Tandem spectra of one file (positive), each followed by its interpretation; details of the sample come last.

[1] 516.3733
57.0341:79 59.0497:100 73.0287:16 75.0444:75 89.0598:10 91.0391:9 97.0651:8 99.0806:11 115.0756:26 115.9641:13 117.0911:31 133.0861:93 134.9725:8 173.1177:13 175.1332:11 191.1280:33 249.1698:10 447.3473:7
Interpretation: C24H54NO10+; most likely C24H50O10 as [M+NH4]+. No structure assigned. tR 218 s.
Annotated peaks: m/z 249.1698 C12H25O5+ | m/z 191.1280 C9H19O4+ | m/z 175.1332 C9H19O3+ | m/z 173.1177 C9H17O3+ | m/z 133.0861 C6H13O3+ | m/z 117.0911 C6H13O2+ | m/z 115.0756 C6H11O2+ | m/z 99.0806 C6H11O+ | m/z 97.0651 C6H9O+ | m/z 91.0391 C3H7O3+ | m/z 89.0598 C4H9O2+ | m/z 75.0444 C3H7O2+ | m/z 73.0287 C3H5O2+ | m/z 59.0497 C3H7O+ | m/z 57.0341 C3H5O+

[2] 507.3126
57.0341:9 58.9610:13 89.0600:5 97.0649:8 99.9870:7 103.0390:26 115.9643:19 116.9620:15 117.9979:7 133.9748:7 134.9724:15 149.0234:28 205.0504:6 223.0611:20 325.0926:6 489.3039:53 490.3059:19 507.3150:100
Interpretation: Ion formula probably C23H48NaO10+. This ion alone may not settle the call. tR 218 s.

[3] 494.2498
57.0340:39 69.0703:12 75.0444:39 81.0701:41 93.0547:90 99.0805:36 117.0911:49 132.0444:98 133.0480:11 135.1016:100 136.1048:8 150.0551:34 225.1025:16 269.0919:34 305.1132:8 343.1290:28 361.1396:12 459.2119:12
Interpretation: Neutral losses: H2O + NH3 to 459.2119. Fragments with one fitting formula: 135.1016 C6H15O3+, 93.0547 C3H9O3+, 81.0701 C6H9+, 75.0444 C3H7O2+, 69.0703 C5H9+, 57.0340 C3H5O+. Ranked ion formulas (unconfirmed): C24H36N3O8+ (score 0.50, explains 90%); C25H40N3O3S2+ (score 0.08, explains 95%). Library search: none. tR 219 s.

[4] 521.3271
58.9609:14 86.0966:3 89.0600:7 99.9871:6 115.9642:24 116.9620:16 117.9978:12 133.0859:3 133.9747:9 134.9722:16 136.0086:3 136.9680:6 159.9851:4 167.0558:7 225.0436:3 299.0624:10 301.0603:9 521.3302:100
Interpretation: Fragments with one fitting formula: 89.0600 C4H9O2+, 86.0966 C5H12N+. Formula: undetermined. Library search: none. tR 219 s.

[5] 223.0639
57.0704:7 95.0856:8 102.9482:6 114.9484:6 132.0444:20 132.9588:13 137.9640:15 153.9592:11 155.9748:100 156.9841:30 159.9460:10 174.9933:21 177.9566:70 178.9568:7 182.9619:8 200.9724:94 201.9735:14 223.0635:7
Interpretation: Fragments with one fitting formula: 95.0856 C7H11+, 57.0704 C4H9+. Formula: undetermined. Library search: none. tR 220 s.

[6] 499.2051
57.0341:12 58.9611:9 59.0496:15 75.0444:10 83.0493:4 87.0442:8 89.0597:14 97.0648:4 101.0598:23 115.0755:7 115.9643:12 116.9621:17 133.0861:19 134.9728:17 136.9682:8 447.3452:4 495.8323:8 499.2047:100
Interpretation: Fragments with one fitting formula: 89.0597 C4H9O2+, 87.0442 C4H7O2+, 75.0444 C3H7O2+, 59.0496 C3H7O+, 57.0341 C3H5O+. Formula: undetermined. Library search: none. tR 221 s.

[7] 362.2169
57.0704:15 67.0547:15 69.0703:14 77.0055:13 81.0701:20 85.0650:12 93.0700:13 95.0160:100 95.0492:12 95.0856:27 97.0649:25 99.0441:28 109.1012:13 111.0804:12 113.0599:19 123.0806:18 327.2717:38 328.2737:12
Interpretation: Fragments with one fitting formula: 109.1012 C8H13+, 95.0856 C7H11+, 93.0700 C7H9+, 81.0701 C6H9+, 69.0703 C5H9+, 67.0547 C5H7+, 57.0704 C4H9+. Formula: undetermined. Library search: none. tR 221 s.

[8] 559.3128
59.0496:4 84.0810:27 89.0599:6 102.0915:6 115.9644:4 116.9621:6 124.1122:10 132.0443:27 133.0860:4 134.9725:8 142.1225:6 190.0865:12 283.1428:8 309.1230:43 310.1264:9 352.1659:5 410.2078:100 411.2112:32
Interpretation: Fragments with one fitting formula: 124.1122 C8H14N+, 89.0599 C4H9O2+, 84.0810 C5H10N+. Formula: undetermined. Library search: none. tR 222 s.

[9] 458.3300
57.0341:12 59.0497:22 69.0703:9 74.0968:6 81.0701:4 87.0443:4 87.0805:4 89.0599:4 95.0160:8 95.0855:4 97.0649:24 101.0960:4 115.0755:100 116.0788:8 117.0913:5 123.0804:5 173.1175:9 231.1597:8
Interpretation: Ranked ion formulas (unconfirmed): C25H48NO4S+ (score 0.55, explains 89%). If right, neutral C25H47NO4S, [M+H]+. Assuming C25H48NO4S+: peaks explained: 231.1597 C12H23O4+, 173.1175 C9H17O3+, 123.0804 C8H11O+, 117.0913 C6H13O2+, 115.0755 C6H11O2+, 97.0649 C6H9O+, 95.0160 C2H7O2S+, 87.0443 C4H7O2+, 74.0968 C4H12N+, 69.0703 C5H9+, 59.0497 C3H7O+, 57.0341 C3H5O+. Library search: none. tR 223 s.

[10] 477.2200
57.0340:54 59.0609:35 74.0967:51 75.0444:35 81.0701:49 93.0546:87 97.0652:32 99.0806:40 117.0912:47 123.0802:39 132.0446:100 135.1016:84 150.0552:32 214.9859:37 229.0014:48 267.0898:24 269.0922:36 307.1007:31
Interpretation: Fragments with one fitting formula: 135.1016 C6H15O3+, 97.0652 C6H9O+, 93.0546 C3H9O3+, 81.0701 C6H9+, 75.0444 C3H7O2+, 74.0967 C4H12N+, 59.0609 C2H7N2+, 57.0340 C3H5O+. Formula: undetermined. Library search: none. tR 223 s.

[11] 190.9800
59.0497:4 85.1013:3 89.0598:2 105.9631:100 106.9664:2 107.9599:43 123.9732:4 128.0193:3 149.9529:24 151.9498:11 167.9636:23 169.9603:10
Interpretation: Reads as inorganic or metal-containing ion. tR 224 s.

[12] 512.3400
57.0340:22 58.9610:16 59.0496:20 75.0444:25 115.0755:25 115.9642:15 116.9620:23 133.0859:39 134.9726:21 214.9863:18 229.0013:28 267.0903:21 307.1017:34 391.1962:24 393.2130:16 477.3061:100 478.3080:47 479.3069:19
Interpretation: Fragments with one fitting formula: 75.0444 C3H7O2+, 59.0496 C3H7O+, 57.0340 C3H5O+. Formula: undetermined. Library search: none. tR 224 s.

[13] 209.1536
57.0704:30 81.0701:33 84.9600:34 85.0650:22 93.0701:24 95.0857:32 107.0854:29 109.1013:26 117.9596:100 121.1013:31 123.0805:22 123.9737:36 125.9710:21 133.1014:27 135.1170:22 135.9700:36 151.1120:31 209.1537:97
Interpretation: Fragments with one fitting formula: 135.1170 C10H15+, 133.1014 C10H13+, 121.1013 C9H13+, 109.1013 C8H13+, 107.0854 C8H11+, 95.0857 C7H11+, 93.0701 C7H9+, 81.0701 C6H9+, 57.0704 C4H9+. Formula: undetermined. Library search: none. tR 224 s.

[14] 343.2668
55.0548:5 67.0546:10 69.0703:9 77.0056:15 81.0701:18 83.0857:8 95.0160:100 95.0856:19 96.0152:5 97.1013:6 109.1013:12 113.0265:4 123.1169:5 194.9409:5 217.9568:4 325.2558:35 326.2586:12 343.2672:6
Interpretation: C20H39O2S+; most likely C20H38O2S as [M+H]+. No structure assigned. tR 224 s.
Annotated peaks: m/z 343.2672 C20H39O2S+ precursor | m/z 325.2558 C20H37OS+ (H2O lost) | m/z 123.1169 C9H15+ | m/z 109.1013 C8H13+ | m/z 97.1013 C7H13+ | m/z 95.0856 C7H11+ | m/z 95.0160 C2H7O2S+ | m/z 83.0857 C6H11+ | m/z 81.0701 C6H9+ | m/z 77.0056 C2H5OS+ | m/z 69.0703 C5H9+ | m/z 67.0546 C5H7+ | m/z 55.0548 C4H7+
Chance of each structure for C20H38O2S [M+H]+: CCCCCC=CCC=CCCCCCCCCS(=O)CCO (in silico): 0.18 | none of these: 0.82

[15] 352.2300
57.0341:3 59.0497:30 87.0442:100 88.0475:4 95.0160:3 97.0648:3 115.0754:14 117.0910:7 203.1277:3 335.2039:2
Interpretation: Fragments with one fitting formula: 87.0442 C4H7O2+, 59.0497 C3H7O+. Ranked ion formulas (unconfirmed): C20H34NO2S+ (score 0.44, explains 81%). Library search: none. tR 225 s.

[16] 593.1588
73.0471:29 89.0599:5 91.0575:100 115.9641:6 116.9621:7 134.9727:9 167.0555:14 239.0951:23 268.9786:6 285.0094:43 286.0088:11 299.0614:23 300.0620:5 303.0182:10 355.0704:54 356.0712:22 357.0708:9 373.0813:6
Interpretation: Reads as siloxane background ion. tR 225 s.

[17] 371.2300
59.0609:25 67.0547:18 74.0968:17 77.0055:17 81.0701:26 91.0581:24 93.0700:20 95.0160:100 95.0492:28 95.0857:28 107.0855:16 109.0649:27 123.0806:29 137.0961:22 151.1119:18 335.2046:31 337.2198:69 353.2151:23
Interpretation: Fragments with one fitting formula: 107.0855 C8H11+, 95.0857 C7H11+, 93.0700 C7H9+, 81.0701 C6H9+, 74.0968 C4H12N+, 67.0547 C5H7+, 59.0609 C2H7N2+. Formula: undetermined. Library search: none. tR 226 s.

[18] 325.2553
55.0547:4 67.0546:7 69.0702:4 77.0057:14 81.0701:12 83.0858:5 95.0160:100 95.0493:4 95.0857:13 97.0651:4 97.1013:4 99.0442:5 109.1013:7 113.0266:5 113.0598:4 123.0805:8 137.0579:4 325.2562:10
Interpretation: Ion formula probably C20H37OS+. This ion alone may not settle the call. Much of the strong signal is not assigned to this ion. tR 226 s.

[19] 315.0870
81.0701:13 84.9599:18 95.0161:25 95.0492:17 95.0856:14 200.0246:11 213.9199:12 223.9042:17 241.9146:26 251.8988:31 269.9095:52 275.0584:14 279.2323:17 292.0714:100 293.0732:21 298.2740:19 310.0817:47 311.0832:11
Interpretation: Fragments with one fitting formula: 95.0856 C7H11+, 81.0701 C6H9+. Formula: undetermined. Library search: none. tR 227 s.

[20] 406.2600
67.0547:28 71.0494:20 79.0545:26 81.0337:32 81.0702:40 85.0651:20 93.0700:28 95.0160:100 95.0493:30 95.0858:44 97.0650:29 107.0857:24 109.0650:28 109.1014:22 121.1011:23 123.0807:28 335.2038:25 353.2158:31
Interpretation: Ion formula probably C23H36NO5+. tR 227 s.
Annotated peaks: m/z 123.0807 C8H11O+ | m/z 121.1011 C9H13+ | m/z 109.1014 C8H13+ | m/z 109.0650 C7H9O+ | m/z 107.0857 C8H11+ | m/z 97.0650 C6H9O+ | m/z 95.0858 C7H11+ | m/z 95.0493 C6H7O+ | m/z 93.0700 C7H9+ | m/z 85.0651 C5H9O+ | m/z 81.0702 C6H9+ | m/z 81.0337 C5H5O+ | m/z 79.0545 C6H7+ | m/z 71.0494 C4H7O+ | m/z 67.0547 C5H7+

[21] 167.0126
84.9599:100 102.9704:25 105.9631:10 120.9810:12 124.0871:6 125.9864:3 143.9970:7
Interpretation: Likely calcium adduct ion: CaC5H7N2O2+. tR 228 s.

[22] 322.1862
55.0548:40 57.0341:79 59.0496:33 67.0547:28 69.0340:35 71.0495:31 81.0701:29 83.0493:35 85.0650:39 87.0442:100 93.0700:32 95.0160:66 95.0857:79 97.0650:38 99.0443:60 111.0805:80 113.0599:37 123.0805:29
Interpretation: C14H28NO7+; most likely C14H24O7 as [M+NH4]+. No structure assigned. tR 229 s.
Annotated peaks: m/z 123.0805 C8H11O+ | m/z 113.0599 C6H9O2+ | m/z 111.0805 C7H11O+ | m/z 99.0443 C5H7O2+ | m/z 97.0650 C6H9O+ | m/z 95.0857 C7H11+ | m/z 93.0700 C7H9+ | m/z 87.0442 C4H7O2+ | m/z 85.0650 C5H9O+ | m/z 83.0493 C5H7O+ | m/z 81.0701 C6H9+ | m/z 71.0495 C4H7O+ | m/z 69.0340 C4H5O+ | m/z 67.0547 C5H7+ | m/z 59.0496 C3H7O+ | m/z 57.0341 C3H5O+ | m/z 55.0548 C4H7+

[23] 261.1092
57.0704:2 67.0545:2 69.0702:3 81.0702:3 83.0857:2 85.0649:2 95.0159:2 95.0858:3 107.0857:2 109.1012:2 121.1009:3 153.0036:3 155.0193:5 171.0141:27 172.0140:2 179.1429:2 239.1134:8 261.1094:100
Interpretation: Ion formula probably C13H18NaO4+. This ion alone may not settle the call. tR 231 s.

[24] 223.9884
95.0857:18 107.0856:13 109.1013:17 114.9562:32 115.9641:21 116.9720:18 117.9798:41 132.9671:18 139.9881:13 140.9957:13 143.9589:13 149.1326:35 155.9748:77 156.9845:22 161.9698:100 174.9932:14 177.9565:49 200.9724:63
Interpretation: Reads as inorganic or metal-containing ion. tR 232 s.

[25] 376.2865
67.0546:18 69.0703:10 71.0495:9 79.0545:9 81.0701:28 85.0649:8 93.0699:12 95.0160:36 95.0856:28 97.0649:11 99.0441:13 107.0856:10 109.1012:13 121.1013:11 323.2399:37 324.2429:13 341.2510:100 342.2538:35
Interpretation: Fragments with one fitting formula: 121.1013 C9H13+, 109.1012 C8H13+, 107.0856 C8H11+, 95.0856 C7H11+, 93.0699 C7H9+, 81.0701 C6H9+, 79.0545 C6H7+, 71.0495 C4H7O+, 69.0703 C5H9+, 67.0546 C5H7+. Ranked ion formulas (unconfirmed): C20H42NO3S+ (score 0.12, explains 89%). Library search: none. tR 232 s.

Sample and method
Acquired on: Q Exactive
Preparation in this study: Thermo Vanquish UHPLC coupled to Q Exactive, data-dependent acquisition, positive ionisation mode.
Run details: method: Q Exactive, Vanquish, DDA, positive mode
Title: cyclic peptide 94NPD2 - positive mode
MassIVE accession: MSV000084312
